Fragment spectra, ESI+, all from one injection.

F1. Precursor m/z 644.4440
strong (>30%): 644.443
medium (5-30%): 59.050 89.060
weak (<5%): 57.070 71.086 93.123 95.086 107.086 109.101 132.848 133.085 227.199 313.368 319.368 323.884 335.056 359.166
Fragments with one fitting formula: 109.101 C8H13+, 107.086 C8H11+, 95.086 C7H11+, 89.060 C4H9O2+, 71.086 C5H11+, 59.050 C3H7O+, 57.070 C4H9+. Commonly read as 89.060 (polyethylene glycol unit), though other structures fit. RT = 8.8 min

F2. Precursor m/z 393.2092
strong (>30%): 393.210 [precursor]
weak (<5%): 81.070 [C6H9+] 95.085 [C7H11+] 109.101 [C8H13+] 123.117 [C9H15+] 135.117 [C10H15+] 137.132 [C10H17+] 149.132 [C11H17+] 227.200 [C14H27O2+]
Likely Octaethylene glycol, OCCOCCOCCOCCOCCOCCOCCOCCO (C16H34O9, [M+Na]+). Likely class: Organooxygen compounds. This ion alone may not settle the call. (p = 0.82). RT = 8.9 min

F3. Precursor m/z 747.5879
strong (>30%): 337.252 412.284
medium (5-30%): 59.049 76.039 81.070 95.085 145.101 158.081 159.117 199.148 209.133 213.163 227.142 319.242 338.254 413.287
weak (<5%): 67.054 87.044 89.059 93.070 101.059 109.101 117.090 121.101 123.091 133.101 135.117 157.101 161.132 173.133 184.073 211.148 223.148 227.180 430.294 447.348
Fragments with one fitting formula: 159.117 C12H15+, 158.081 C7H12NO3+, 145.101 C11H13+, 95.085 C7H11+, 81.070 C6H9+, 76.039 C2H6NO2+, 59.049 C3H7O+. RT = 9.0 min

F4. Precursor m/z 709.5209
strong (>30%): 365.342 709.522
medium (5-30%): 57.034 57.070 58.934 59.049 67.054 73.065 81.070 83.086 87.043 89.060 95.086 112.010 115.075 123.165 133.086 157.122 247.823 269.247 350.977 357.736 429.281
Candidate ion formulas, none certain: C39H74NaO9+ 0.10. Fragments with one fitting formula: 157.122 C9H17O2+, 115.075 C6H11O2+, 95.086 C7H11+, 89.060 C4H9O2+, 87.043 C4H7O2+, 83.086 C6H11+, 81.070 C6H9+, 73.065 C4H9O+, 67.054 C5H7+, 59.049 C3H7O+, 57.070 C4H9+, 57.034 C3H5O+. Commonly read as 89.060 (polyethylene glycol unit), though other structures fit. RT = 9.2 min

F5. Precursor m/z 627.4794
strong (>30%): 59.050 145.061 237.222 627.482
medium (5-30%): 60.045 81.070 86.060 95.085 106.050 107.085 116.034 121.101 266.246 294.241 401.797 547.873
Fragments with one fitting formula: 145.061 C5H9N2O3+, 121.101 C9H13+, 116.034 C4H6NO3+, 107.085 C8H11+, 106.050 C3H8NO3+, 95.085 C7H11+, 86.060 C4H8NO+, 81.070 C6H9+, 60.045 C2H6NO+, 59.050 C3H7O+. RT = 9.3 min

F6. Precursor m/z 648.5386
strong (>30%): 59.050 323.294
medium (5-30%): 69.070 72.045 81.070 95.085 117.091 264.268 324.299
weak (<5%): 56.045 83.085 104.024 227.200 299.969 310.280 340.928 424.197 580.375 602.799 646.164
Candidate ion formulas, none certain: C36H74NO8+ 0.45. Fragments with one fitting formula: 117.091 C6H13O2+, 95.085 C7H11+, 81.070 C6H9+, 72.045 C3H6NO+, 69.070 C5H9+, 59.050 C3H7O+. RT = 9.4 min

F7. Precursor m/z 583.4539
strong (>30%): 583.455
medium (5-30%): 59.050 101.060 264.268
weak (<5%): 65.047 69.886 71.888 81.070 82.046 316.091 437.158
Fragments with one fitting formula: 101.060 C5H9O2+, 81.070 C6H9+, 59.050 C3H7O+. RT = 9.4 min

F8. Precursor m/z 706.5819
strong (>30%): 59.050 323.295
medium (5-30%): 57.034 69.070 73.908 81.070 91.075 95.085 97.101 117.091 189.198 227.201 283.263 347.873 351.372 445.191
Candidate ion formulas, none certain: C39H80NO9+ 0.86. Assuming C39H80NO9+: assigned ions: 323.295 C21H39O2+, 283.263 C18H35O2+, 227.201 C14H27O2+, 117.091 C6H13O2+, 97.101 C7H13+, 95.085 C7H11+, 91.075 C4H11O2+, 81.070 C6H9+, 69.070 C5H9+, 59.050 C3H7O+, 57.034 C3H5O+. RT = 9.5 min

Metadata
Source: Homo sapiens
Instrument: Q Exactive
Study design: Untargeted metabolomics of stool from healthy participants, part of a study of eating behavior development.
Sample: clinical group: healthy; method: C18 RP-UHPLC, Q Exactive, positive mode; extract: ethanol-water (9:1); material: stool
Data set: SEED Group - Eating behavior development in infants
